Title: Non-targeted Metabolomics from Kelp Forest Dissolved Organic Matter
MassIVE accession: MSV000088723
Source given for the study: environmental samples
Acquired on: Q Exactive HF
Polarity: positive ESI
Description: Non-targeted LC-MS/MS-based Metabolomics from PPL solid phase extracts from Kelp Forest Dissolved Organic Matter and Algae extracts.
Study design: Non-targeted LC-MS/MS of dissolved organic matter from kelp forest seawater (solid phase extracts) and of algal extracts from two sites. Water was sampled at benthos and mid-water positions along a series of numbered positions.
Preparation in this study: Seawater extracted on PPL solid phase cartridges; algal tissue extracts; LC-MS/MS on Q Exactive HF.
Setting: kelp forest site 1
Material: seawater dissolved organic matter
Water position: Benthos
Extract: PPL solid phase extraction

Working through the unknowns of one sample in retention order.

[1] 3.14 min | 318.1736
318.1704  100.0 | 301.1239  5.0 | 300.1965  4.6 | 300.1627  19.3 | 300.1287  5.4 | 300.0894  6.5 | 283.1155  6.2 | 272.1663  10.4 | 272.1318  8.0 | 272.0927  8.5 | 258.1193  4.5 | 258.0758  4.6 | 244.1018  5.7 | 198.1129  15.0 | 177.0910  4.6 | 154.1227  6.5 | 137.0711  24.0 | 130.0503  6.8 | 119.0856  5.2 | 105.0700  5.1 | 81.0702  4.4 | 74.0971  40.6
Losses from the precursor: H2O to 300.1627, C2H6O to 272.1318. Low-mass fragments fit 154.1227 C9H16NO+, 130.0503 C5H8NO3+, 119.0856 C9H11+, 105.0700 C8H9+, 81.0702 C6H9+, 74.0971 C4H12N+.

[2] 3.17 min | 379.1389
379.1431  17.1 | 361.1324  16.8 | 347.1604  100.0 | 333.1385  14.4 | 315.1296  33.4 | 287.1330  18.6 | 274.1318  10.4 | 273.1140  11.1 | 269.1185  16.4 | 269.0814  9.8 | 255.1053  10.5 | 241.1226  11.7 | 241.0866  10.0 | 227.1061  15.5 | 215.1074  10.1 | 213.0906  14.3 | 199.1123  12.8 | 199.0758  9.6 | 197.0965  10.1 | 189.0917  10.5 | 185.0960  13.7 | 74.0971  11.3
C19H23O8+; most likely C19H22O8 as [M+H]+. No structure assigned.

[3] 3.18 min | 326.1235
326.1193  38.4 | 308.1502  14.8 | 308.1139  39.4 [C15H18NO6+ (loss of H2O)] | 290.1032  22.5 [C15H16NO5+ (loss of 2 H2O)] | 281.1025  16.1 [C14H17O6+ (loss of CH3NO)] | 280.1554  32.6 | 280.1195  24.3 [C14H18NO5+ (loss of CH2O2)] | 266.1022  90.7 [C13H16NO5+ (loss of C2H4O2)] | 262.1429  12.2 | 262.1096  22.2 | 248.0920  98.8 [C13H14NO4+ (loss of C2H6O3)] | 234.1146  13.9 | 220.0983  20.2 | 206.0816  47.3 [C11H12NO3+] | 191.1076  13.0 [C12H15O2+] | 173.0967  14.1 [C12H13O+] | 166.0866  12.5 [C9H12NO2+] | 162.0908  30.6 [C10H12NO+] | 161.0964  12.6 [C11H13O+] | 107.0863  12.0 [C8H11+] | 80.0501  15.1 [C5H6N+] | 74.0971  100.0 [C4H12N+]
C15H20NO7+; most likely C15H19NO7 as [M+H]+. No structure assigned. Estimated probability 0.83.

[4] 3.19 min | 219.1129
219.1124  11.6 [C12H15N2O2+ precursor] | 201.1039  11.6 | 191.1054  3.7 | 177.1027  36.8 [C10H13N2O+ (loss of C2H2O)] | 173.0961  7.3 | 160.0758  100.0 [C10H10NO+ (loss of C2H5NO)] | 159.1167  3.2 | 159.0921  48.2 [C10H11N2+ (loss of C2H4O2)] | 145.1015  5.8 [C11H13+ (loss of CH2N2O2)] | 145.0646  3.0 | 132.0810  5.0 [C9H10N+ (loss of C3H5NO2)] | 131.0855  4.3 [C10H11+ (loss of C2H4N2O2)] | 119.0860  3.1
Tentatively N-Acetylserotonin, CC(=O)NCCc1c[nH]c2ccc(O)cc12 or a related isomer (C12H14N2O2, [M+H]+). Class: Indoles and derivatives. Estimated probability 0.53.
Ranked candidates for C12H14N2O2 [M+H]+: N-Acetylserotonin, CC(=O)NCCc1c[nH]c2ccc(O)cc12 0.10 | N-[2-(2-oxo-1,3-dihydroindol-3-yl)ethyl]acetamide, CC(=O)NCCC1C(=O)Nc2ccccc21 0.09 | 1-acetyl-1,2,3,3a,8,8ahexahydropyrrolo[2,3-b]indol-3a-ol, CC(=O)N1CCC2(O)c3ccccc3NC12 0.04 | something else 0.77

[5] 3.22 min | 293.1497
293.1495  100.0 [C15H21N2O4+ precursor] | 275.1366  11.6 | 275.0970  6.8 | 248.1281  14.1 [C14H18NO3+ (loss of CH3NO)] | 247.0982  10.8 | 229.0841  7.5 | 201.0907  10.1 [C13H13O2+ (loss of C2H8N2O2)] | 187.1113  11.5 [C13H15O+] | 187.0749  8.4 [C12H11O2+] | 177.0906  9.3 [C11H13O2+] | 173.0960  11.0 [C12H13O+] | 163.1118  9.0 [C11H15O+] | 161.0964  7.6 [C11H13O+] | 159.1170  9.3 [C12H15+] | 159.0806  11.3 [C11H11O+] | 157.1007  7.0 [C12H13+] | 145.1012  9.9 [C11H13+] | 136.0758  6.7 [C8H10NO+] | 131.0858  8.2 [C10H11+] | 124.0759  64.1 [C7H10NO+] | 122.0602  20.8 [C7H8NO+] | 119.0860  7.2 [C9H11+]
C15H21N2O4+; most likely C15H20N2O4 as [M+H]+. No structure assigned. Estimated probability 0.82.

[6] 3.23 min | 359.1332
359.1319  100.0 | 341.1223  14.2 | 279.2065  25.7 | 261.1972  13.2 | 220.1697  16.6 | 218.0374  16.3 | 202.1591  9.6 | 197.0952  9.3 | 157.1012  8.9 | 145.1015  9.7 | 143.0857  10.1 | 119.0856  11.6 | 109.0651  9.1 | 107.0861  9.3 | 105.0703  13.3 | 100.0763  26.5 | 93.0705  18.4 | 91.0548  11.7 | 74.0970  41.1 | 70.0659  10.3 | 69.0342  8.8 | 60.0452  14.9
Losses from the precursor: H2O to 341.1223. Low-mass fragments fit 157.1012 C12H13+, 145.1015 C11H13+, 143.0857 C11H11+, 119.0856 C9H11+, 109.0651 C7H9O+, 107.0861 C8H11+, 105.0703 C8H9+, 100.0763 C5H10NO+, 93.0705 C7H9+, 91.0548 C7H7+, 74.0970 C4H12N+.

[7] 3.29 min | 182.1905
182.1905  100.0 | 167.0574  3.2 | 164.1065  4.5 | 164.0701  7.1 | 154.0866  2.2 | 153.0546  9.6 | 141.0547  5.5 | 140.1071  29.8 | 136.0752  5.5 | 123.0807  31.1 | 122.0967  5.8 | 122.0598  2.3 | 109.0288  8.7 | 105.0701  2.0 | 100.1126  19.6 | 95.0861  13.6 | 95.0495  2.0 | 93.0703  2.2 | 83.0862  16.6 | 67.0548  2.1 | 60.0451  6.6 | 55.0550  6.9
The ion is C12H24N+.

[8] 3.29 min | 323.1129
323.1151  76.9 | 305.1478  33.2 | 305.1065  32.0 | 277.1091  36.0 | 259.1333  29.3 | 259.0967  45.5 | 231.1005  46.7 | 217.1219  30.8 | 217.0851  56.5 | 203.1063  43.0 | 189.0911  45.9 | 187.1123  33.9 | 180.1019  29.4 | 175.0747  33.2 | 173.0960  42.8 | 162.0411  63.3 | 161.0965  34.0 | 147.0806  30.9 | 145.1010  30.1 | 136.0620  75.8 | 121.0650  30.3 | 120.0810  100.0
Losses from the precursor: CH2O2 to 277.1091, CH2O2 + H2O to 259.0967, C6H8O6 to 147.0806. Low-mass fragments fit 173.0960 C12H13O+, 162.0411 C6H4N5O+, 147.0806 C10H11O+, 136.0620 C5H6N5+, 121.0650 C8H9O+, 120.0810 C8H10N+.

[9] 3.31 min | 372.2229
273.1133  3.3 | 248.1944  3.1 | 248.1646  100.0 | 248.1345  3.1 | 221.1370  3.7 | 161.0812  5.3 [C7H13O4+] | 133.0862  13.3 [C6H13O3+] | 117.0549  75.4 [C5H9O3+] | 89.0602  31.3 [C4H9O2+] | 87.0445  4.4 [C4H7O2+] | 74.0971  50.6 | 59.0498  23.6 [C3H7O+] | 57.0707  4.3 [C4H9+]
The ion is C15H34NO9+. Class: Carboxylic acids and derivatives. A better scan would help confirm this. Estimated probability 0.97.

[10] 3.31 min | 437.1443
401.1243  48.8 [C21H21O8+ (loss of 2 H2O)] | 373.1278  50.7 | 355.1168  48.7 | 253.1236  37.3 [C17H17O2+] | 243.1022  37.1 [C15H15O3+] | 239.1067  32.4 [C16H15O2+] | 225.0059  36.9 | 217.0865  39.8 [C13H13O3+] | 209.1305  32.7 | 191.0699  47.9 [C11H11O3+] | 187.0762  34.4 [C12H11O2+] | 185.0953  49.5 | 175.0751  37.1 [C11H11O2+] | 173.0967  43.8 [C12H13O+] | 161.0601  36.1 [C10H9O2+] | 159.0808  36.7 [C11H11O+] | 147.0799  37.0 [C10H11O+] | 145.1010  32.5 [C11H13+] | 135.0810  39.4 [C9H11O+] | 109.0654  32.4 [C7H9O+] | 95.0497  51.0 [C6H7O+] | 74.0971  100.0
The ion is C21H25O10+. Estimated probability 0.91.

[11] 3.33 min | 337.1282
337.1329  100.0 [C17H21O7+ precursor] | 319.1205  54.6 | 291.1251  50.2 | 273.1190  97.5 | 255.1020  38.0 [C16H15O3+ (loss of CH6O4)] | 245.1152  50.8 | 231.1002  53.0 | 227.1061  51.7 | 217.0841  36.7 | 213.0914  55.1 [C14H13O2+] | 203.1048  38.2 | 201.0914  37.9 [C13H13O2+] | 189.0909  45.4 [C12H13O2+] | 185.0959  45.3 [C13H13O+] | 175.0746  36.8 | 173.0958  47.7 [C12H13O+] | 161.0961  35.9 [C11H13O+] | 159.0808  39.2 [C11H11O+] | 157.1014  47.6 [C12H13+] | 147.0803  36.4 [C10H11O+] | 145.1013  36.5 [C11H13+] | 119.0858  38.9 [C9H11+]
C17H21O7+; most likely C17H20O7 as [M+H]+. No structure assigned. Estimated probability 0.79.

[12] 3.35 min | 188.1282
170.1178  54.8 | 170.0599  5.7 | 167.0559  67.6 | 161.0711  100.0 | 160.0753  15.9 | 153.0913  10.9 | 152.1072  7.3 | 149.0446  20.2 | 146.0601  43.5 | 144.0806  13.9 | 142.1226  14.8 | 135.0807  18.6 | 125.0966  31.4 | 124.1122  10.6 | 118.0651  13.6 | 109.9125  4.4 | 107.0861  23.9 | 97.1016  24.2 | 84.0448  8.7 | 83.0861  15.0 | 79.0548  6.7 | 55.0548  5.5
The ion is C9H18NO3+.

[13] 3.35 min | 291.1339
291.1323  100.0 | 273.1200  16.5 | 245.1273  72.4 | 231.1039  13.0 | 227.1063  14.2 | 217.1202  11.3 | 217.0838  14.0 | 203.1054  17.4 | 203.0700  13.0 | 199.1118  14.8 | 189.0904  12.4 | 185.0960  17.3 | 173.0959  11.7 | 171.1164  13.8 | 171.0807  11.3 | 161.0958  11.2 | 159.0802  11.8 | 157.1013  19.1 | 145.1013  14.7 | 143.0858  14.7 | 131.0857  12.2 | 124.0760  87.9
Low-mass fragments fit 157.1013 C12H13+, 145.1013 C11H13+, 143.0858 C11H11+, 131.0857 C10H11+, 124.0760 C7H10NO+.

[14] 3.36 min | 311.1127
311.1133  25.9 [C15H19O7+ precursor] | 293.1064  28.9 | 265.1091  32.6 | 247.0956  38.8 | 219.1006  43.3 | 205.0841  35.0 | 203.1064  27.6 [C13H15O2+] | 201.0918  29.1 [C13H13O2+] | 191.1065  27.5 [C12H15O2+] | 191.0695  25.6 | 188.0705  47.0 | 187.0754  27.8 [C12H11O2+] | 177.0911  39.3 [C11H13O2+] | 175.1116  29.4 [C12H15O+] | 173.0963  34.8 [C12H13O+] | 163.0751  27.1 [C10H11O2+] | 161.0964  34.1 [C11H13O+] | 159.0804  32.1 [C11H11O+] | 145.1014  29.2 [C11H13+] | 130.0654  100.0 | 119.0861  31.0 [C9H11+] | 107.0497  45.3 [C7H7O+]
The ion is C15H19O7+. Estimated probability 0.92.

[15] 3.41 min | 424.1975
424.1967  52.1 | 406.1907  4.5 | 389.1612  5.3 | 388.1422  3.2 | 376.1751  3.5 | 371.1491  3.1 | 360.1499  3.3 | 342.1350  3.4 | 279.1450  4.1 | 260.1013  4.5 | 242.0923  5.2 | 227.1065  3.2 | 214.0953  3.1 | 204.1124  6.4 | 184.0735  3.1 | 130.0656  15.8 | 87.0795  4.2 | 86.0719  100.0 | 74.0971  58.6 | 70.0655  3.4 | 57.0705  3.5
Low-mass fragments fit 130.0656 C9H8N+, 86.0719 C3H8N3+.
